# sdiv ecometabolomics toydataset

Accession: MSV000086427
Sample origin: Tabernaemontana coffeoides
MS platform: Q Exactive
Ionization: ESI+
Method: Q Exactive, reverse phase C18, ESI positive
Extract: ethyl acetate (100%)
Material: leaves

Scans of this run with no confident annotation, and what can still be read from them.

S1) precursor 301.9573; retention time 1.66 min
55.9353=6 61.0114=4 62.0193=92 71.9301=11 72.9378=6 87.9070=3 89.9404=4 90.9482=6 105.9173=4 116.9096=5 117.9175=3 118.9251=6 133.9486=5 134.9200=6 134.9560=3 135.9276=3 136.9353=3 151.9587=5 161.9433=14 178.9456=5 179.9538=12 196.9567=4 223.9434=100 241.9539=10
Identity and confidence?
Reads as inorganic or metal-containing ion.

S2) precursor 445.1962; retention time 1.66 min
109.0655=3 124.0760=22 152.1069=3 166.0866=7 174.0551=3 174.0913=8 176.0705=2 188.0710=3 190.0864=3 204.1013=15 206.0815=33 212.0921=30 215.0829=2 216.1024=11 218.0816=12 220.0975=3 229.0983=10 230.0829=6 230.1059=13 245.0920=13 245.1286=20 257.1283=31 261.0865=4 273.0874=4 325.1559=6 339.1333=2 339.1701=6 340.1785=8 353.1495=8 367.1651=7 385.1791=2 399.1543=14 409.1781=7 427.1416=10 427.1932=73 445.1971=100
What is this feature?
Ion C23H29N2O7+, likely [M+H]+ of C23H28N2O7; structure open. This scan alone may not settle the call.
Annotated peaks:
- 124.0760: C7H10NO+
- 166.0866: C9H12NO2+
- 174.0551: C10H8NO2+
- 174.0913: C11H12NO+
- 190.0864: C11H12NO2+
- 206.0815: C11H12NO3+
- 212.0921: C10H14NO4+
- 216.1024: C13H14NO2+
- 218.0816: C12H12NO3+
- 229.0983: C13H13N2O2+
- 230.0829: C13H12NO3+
- 230.1059: C13H14N2O2+•
- 245.0920: C13H13N2O3+
- 245.1286: C14H17N2O2+
- 257.1283: C15H17N2O2+
- 261.0865: C13H13N2O4+
- 273.0874: C14H13N2O4+
- 325.1559: C19H21N2O3+
- 339.1701: C20H23N2O3+
- 340.1785: C17H26NO6+
- 353.1495: C20H21N2O4+ (C3H8O3 lost)
- 367.1651: C21H23N2O4+ (C2H6O3 lost)
- 399.1543: C21H23N2O6+ (C2H6O lost)
- 409.1781: C23H25N2O5+ (2 H2O lost)
- 445.1971: C23H29N2O7+ precursor
Structure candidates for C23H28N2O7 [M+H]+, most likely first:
- COC(=O)N1c2c(O)cccc2C23CC[N+]4([O-])CCCC5(CCC12C(O)(C(=O)OC)C5)C34 (in silico) 11%
- COC(=O)N1c2ccc(O)cc2C23CC[N+]4([O-])CCCC5(CCC12C(O)(C(=O)OC)C5)C34 (in silico) 3%
- not listed 86%

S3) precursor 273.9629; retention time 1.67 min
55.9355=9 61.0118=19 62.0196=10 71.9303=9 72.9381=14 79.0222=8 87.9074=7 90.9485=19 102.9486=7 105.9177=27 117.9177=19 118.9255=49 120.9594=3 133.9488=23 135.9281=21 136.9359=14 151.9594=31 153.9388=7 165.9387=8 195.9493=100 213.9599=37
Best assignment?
Reads as inorganic or metal-containing ion.

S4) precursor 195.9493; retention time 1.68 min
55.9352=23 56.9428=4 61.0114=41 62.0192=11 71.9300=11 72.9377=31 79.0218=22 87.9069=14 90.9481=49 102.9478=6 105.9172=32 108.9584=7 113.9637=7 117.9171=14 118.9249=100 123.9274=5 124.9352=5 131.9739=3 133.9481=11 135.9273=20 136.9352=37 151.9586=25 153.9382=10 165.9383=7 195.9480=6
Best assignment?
Reads as inorganic or metal-containing ion.

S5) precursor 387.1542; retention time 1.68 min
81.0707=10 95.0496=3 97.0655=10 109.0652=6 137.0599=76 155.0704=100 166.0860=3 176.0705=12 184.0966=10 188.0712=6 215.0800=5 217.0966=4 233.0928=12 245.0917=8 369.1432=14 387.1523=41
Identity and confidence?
Ion formula probably C20H23N2O6+. This scan alone may not settle the call.
Annotated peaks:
- 81.0707: C6H9+
- 97.0655: C6H9O+
- 109.0652: C7H9O+
- 137.0599: C8H9O2+
- 155.0704: C8H11O3+
- 176.0705: C10H10NO2+
- 184.0966: C9H14NO3+
- 188.0712: C11H10NO2+
- 233.0928: C12H13N2O3+
- 245.0917: C13H13N2O3+
- 387.1523: C20H23N2O6+ precursor

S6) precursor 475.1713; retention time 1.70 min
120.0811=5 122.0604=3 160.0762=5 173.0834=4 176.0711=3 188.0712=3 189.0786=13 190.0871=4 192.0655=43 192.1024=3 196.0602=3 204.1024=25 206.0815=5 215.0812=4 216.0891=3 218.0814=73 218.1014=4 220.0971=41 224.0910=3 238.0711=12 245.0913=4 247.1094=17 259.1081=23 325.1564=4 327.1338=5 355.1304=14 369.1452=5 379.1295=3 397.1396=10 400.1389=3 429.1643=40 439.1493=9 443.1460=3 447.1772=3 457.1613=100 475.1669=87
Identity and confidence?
Losses from the precursor: H2O to 457.1613. Tentative formulas, best first: C21H28N2NaO9+ (score 0.14, explains 100%).

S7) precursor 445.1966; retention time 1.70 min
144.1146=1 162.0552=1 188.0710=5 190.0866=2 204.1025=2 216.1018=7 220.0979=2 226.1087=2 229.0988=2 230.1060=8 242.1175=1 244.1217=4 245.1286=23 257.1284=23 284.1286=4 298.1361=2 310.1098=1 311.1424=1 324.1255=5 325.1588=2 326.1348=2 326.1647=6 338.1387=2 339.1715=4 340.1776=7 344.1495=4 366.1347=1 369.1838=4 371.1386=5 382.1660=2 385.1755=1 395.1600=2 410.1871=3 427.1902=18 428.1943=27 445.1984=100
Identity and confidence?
Ion C23H29N2O7+, likely [M+H]+ of C23H28N2O7; structure open.
Annotated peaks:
- 162.0552: C9H8NO2+
- 188.0710: C11H10NO2+
- 190.0866: C11H12NO2+
- 204.1025: C12H14NO2+
- 216.1018: C13H14NO2+
- 220.0979: C12H14NO3+
- 226.1087: C11H16NO4+
- 229.0988: C13H13N2O2+
- 230.1060: C13H14N2O2+•
- 242.1175: C15H16NO2+
- 244.1217: C14H16N2O2+•
- 245.1286: C14H17N2O2+
- 257.1284: C15H17N2O2+
- 284.1286: C17H18NO3+
- 310.1098: C18H16NO4+
- 311.1424: C18H19N2O3+
- 324.1255: C19H18NO4+
- 326.1647: C19H22N2O3+•
- 338.1387: C20H20NO4+
- 339.1715: C20H23N2O3+
- 340.1776: C17H26NO6+
- 344.1495: C19H22NO5+
- 366.1347: C21H20NO5+ (C2H9NO2 lost)
- 369.1838: C21H25N2O4+ (C2H4O3 lost)
- 382.1660: C22H24NO5+ (CH5NO2 lost)
- 385.1755: C21H25N2O5+ (C2H4O2 lost)
- 395.1600: C22H23N2O5+ (CH6O2 lost)
- 410.1871: C23H26N2O5+•
- 427.1902: C23H27N2O6+ (H2O lost)
- 428.1943: C23H28N2O6+•
- 445.1984: C23H29N2O7+ precursor

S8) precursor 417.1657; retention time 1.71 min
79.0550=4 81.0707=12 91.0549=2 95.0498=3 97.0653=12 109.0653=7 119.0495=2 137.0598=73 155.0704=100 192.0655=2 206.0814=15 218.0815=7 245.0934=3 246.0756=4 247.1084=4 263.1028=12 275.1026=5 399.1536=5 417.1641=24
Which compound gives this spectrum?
Ion formula probably C21H25N2O7+.
Annotated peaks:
- 79.0550: C6H7+
- 81.0707: C6H9+
- 97.0653: C6H9O+
- 109.0653: C7H9O+
- 137.0598: C8H9O2+
- 155.0704: C8H11O3+
- 206.0814: C11H12NO3+
- 218.0815: C12H12NO3+
- 247.1084: C13H15N2O3+
- 263.1028: C13H15N2O4+
- 275.1026: C14H15N2O4+
- 417.1641: C21H25N2O7+ precursor

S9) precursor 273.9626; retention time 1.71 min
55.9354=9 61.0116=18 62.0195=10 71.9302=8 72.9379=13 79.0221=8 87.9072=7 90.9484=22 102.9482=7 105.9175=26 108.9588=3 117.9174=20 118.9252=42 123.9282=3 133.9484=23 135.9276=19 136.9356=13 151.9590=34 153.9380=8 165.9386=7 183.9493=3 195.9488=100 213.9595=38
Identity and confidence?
Reads as inorganic or metal-containing ion.

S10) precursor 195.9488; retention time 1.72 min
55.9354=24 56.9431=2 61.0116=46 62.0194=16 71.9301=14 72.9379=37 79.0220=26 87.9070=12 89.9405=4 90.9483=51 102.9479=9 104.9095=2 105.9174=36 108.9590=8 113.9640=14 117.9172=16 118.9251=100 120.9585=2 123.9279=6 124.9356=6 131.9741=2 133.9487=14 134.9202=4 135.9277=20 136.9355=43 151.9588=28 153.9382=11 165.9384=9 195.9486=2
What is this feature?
Reads as inorganic or metal-containing ion.

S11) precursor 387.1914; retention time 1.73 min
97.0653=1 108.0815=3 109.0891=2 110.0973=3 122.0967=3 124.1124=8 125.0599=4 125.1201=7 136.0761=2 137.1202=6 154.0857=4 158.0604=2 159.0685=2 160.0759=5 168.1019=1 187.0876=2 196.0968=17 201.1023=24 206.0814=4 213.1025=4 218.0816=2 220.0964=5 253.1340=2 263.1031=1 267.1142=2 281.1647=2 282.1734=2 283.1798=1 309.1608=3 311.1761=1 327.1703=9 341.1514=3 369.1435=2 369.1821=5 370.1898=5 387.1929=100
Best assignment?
Ion C21H27N2O5+, likely [M+H]+ of C21H26N2O5; structure open.
Annotated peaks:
- 97.0653: C6H9O+
- 108.0815: C7H10N+
- 110.0973: C7H12N+
- 122.0967: C8H12N+
- 124.1124: C8H14N+
- 125.0599: C7H9O2+
- 136.0761: C8H10NO+
- 158.0604: C10H8NO+
- 160.0759: C10H10NO+
- 168.1019: C9H14NO2+
- 187.0876: C11H11N2O+
- 196.0968: C10H14NO3+
- 201.1023: C12H13N2O+
- 206.0814: C11H12NO3+
- 213.1025: C13H13N2O+
- 218.0816: C12H12NO3+
- 220.0964: C12H14NO3+
- 253.1340: C16H17N2O+
- 263.1031: C13H15N2O4+
- 267.1142: C16H15N2O2+
- 281.1647: C18H21N2O+
- 309.1608: C19H21N2O2+ (C2H6O3 lost)
- 327.1703: C19H23N2O3+ (C2H4O2 lost)
- 341.1514: C19H21N2O4+ (C2H6O lost)
- 369.1821: C21H25N2O4+ (H2O lost)
- 370.1898: C21H26N2O4+•
- 387.1929: C21H27N2O5+ precursor
Structure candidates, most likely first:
- COC(=O)C1C(O)OC(C)C2CN3CCC4(C(=O)Nc5ccccc54)C3CC21 as [M+H]+ 15%
- COc1cc2c(cc1O)C1(OC)Cc3ccc4c(c3C1N(C)CC2)OCO4 as [M+NH4]+ 5%
- not listed 80%

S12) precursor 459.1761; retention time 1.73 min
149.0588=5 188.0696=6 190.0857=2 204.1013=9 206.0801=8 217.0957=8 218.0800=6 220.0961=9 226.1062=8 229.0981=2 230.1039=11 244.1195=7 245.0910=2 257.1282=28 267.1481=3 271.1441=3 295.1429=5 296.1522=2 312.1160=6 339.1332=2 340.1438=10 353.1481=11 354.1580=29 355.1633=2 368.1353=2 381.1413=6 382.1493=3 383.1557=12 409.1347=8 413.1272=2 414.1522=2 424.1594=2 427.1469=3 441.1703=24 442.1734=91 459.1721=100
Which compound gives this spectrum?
Tentative formulas, best first: C23H27N2O8+ (score 0.18, explains 91%).

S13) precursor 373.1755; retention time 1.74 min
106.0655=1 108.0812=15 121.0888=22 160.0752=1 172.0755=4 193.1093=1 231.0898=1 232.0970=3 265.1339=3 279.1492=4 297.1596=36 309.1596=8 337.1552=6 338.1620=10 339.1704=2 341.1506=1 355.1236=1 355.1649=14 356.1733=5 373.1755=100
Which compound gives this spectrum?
Ion formula probably C20H25N2O5+.
Annotated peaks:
- 108.0812: C7H10N+
- 172.0755: C11H10NO+
- 232.0970: C13H14NO3+
- 265.1339: C17H17N2O+
- 279.1492: C18H19N2O+ (C2H6O4 lost)
- 297.1596: C18H21N2O2+ (C2H4O3 lost)
- 309.1596: C19H21N2O2+ (CH2O2 + H2O lost)
- 337.1552: C20H21N2O3+ (2 H2O lost)
- 338.1620: C20H22N2O3+•
- 355.1649: C20H23N2O4+ (H2O lost)
- 356.1733: C20H24N2O4+•
- 373.1755: C20H25N2O5+ precursor

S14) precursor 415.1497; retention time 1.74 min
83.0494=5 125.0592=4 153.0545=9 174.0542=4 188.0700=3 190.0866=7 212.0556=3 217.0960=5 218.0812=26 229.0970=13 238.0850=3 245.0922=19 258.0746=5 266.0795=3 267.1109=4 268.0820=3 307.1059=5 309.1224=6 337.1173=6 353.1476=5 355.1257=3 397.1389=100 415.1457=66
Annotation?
Losses from the precursor: H2O to 397.1389. Tentative formulas, best first: C21H23N2O7+ (score 0.88, explains 97%). Top candidate: [M+H]+ of C21H22N2O7. Under C21H23N2O7+: fragments: 397.1389 C21H21N2O6+, 245.0922 C13H13N2O3+, 229.0970 C13H13N2O2+, 218.0812 C12H12NO3+, 190.0866 C11H12NO2+, 153.0545 C8H9O3+, 83.0494 C5H7O+. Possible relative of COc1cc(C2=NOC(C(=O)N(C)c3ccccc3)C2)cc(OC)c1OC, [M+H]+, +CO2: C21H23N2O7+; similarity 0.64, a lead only.

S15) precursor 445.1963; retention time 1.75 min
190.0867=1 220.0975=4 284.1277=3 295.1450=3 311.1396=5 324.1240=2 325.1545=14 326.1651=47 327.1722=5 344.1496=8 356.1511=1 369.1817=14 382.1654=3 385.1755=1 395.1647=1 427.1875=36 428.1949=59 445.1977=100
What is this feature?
Ion C23H29N2O7+, likely [M+H]+ of C23H28N2O7; structure open.
Annotated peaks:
- 220.0975: C12H14NO3+
- 284.1277: C17H18NO3+
- 295.1450: C18H19N2O2+
- 311.1396: C18H19N2O3+
- 325.1545: C19H21N2O3+
- 326.1651: C19H22N2O3+•
- 327.1722: C19H23N2O3+
- 344.1496: C19H22NO5+
- 369.1817: C21H25N2O4+ (C2H4O3 lost)
- 382.1654: C22H24NO5+ (CH5NO2 lost)
- 427.1875: C23H27N2O6+ (H2O lost)
- 428.1949: C23H28N2O6+•
- 445.1977: C23H29N2O7+ precursor
Structure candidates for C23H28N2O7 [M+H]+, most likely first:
- COC(=O)N1c2c(O)cccc2C23CC[N+]4([O-])CCCC5(CCC12C(O)(C(=O)OC)C5)C34 (in silico) 12%
- COC(=O)N1c2ccc(O)cc2C23CC[N+]4([O-])CCCC5(CCC12C(O)(C(=O)OC)C5)C34 (in silico) 4%
- not listed 84%

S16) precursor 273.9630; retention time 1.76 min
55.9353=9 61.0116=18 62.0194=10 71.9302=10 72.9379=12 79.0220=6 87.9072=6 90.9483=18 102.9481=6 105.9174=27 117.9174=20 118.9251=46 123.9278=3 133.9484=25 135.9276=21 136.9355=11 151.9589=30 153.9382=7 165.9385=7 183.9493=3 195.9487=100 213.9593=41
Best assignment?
Reads as inorganic or metal-containing ion.
